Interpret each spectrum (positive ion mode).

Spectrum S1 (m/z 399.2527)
95.0491 [63%] "C6H7O+"
105.0702 [36%] "C8H9+"
119.0857 [59%] "C9H11+"
133.1008 [53%] "C10H13+"
145.1014 [50%]
147.0804 [51%] "C10H11O+"
161.0963 [54%] "C11H13O+"
173.0963 [100%] "C12H13O+"
201.1270 [38%] "C14H17O+"
381.2445 [87%]
-> Ion C25H35O4+, likely [M+H]+ of C25H34O4; structure open. Class: Prenol lipids. Estimated probability 0.75. Elutes at 553 s.

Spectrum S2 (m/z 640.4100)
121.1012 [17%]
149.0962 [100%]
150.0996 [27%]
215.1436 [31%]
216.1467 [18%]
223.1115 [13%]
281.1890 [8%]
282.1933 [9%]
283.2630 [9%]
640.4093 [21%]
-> By mass alone: 149.0962 C10H13O+, 121.1012 C9H13+. Tentative formulas, best first: C40H54N3O4+, score 0.20. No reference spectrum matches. Elutes at 635 s.

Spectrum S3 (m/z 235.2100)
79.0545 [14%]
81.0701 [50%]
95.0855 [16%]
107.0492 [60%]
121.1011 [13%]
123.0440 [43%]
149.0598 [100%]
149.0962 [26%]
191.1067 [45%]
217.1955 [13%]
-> Formula: undetermined. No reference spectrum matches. Elutes at 567 s.

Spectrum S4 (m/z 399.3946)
100.1136 [58%]
117.1402 [17%]
364.3573 [9%] "C24H46NO+"
381.3842 [100%] "C24H49N2O+"
399.3946 [47%] "C24H51N2O2+ precursor"
-> Ion C24H51N2O2+, likely [M+H]+ of C24H50N2O2; structure open. Class: Fatty Acyls. A better scan would help confirm this. Estimated probability 0.92. Elutes at 570 s.
Structure candidates for C24H50N2O2 [M+H]+, most likely first: N-(6-aminohexyl)-12-hydroxyoctadecanamide, CCCCCCC(O)CCCCCCCCCCC(=O)NCCCCCCN, p=0.25; CCCCCCCCC(O)CCCCCCCCC(=O)NCCCCCCN (in silico), p=0.03; CCCCCCCCCCCCCCCC(O)CC(=O)NCCCCCCN (in silico), p=0.03; other, p=0.69

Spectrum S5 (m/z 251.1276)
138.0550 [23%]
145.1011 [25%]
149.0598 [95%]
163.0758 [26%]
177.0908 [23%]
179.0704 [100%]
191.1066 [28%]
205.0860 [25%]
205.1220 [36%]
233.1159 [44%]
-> Mass differences fit CH2O2 to 205.1220, C2H6O to 205.0860, C2H4O2 to 191.1066. Formula: undetermined. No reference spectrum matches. Elutes at 286 s.

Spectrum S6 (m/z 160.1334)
101.0597 [100%] "C5H9O2+"
160.1332 [37%] "C8H18NO2+ precursor"
-> Composition C8H18NO2+; not identified further. A better scan would help confirm this. Estimated probability 0.94. Elutes at 40 s.

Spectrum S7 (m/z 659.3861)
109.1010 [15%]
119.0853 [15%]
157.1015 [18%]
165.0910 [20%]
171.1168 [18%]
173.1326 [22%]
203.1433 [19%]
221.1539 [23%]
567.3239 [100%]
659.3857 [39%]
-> By mass alone: 173.1326 C13H17+, 171.1168 C13H15+, 119.0853 C9H11+, 109.1010 C8H13+. Tentative formulas, best first: C41H56O5P+, score 0.20; C31H55N4O11+, score 0.17. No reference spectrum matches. Elutes at 693 s.

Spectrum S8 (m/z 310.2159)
93.0698 [5%] "C7H9+"
95.0493 [14%] "C6H7O+"
107.0730 [57%] "C7H9N+•"
118.0648 [4%] "C8H8N+"
120.0808 [19%] "C8H10N+"
160.0758 [96%] "C10H10NO+"
186.0917 [21%] "C12H12NO+"
201.1149 [11%] "C13H15NO+•"
310.2161 [100%] "C21H28NO+ precursor"
-> Ion C21H28NO+, likely [M+H]+ of C21H27NO; structure open. Estimated probability 0.74. Elutes at 666 s.

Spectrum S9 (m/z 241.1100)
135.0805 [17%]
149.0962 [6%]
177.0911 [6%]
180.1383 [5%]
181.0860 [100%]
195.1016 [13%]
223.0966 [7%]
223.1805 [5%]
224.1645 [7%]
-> By mass alone: 149.0962 C10H13O+, 135.0805 C9H11O+. Formula: undetermined. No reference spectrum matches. Elutes at 285 s.

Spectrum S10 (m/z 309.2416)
81.0701 [46%] "C6H9+"
83.0856 [12%] "C6H11+"
93.0701 [15%] "C7H9+"
95.0856 [56%] "C7H11+"
107.0855 [12%] "C8H11+"
109.1014 [32%] "C8H13+"
121.1012 [15%] "C9H13+"
133.1011 [19%] "C10H13+"
135.1172 [11%] "C10H15+"
309.2420 [100%] "C19H33O3+ precursor"
-> Tentatively the lipid MG 16:2 (C19H34O4, [M+H-H2O]+). Estimated probability 0.57. Elutes at 588 s.

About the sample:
Source given for the study: environmental samples
Acquired on: Q Exactive
Method: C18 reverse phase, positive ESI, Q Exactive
Material: seawater dissolved organic matter
Extract: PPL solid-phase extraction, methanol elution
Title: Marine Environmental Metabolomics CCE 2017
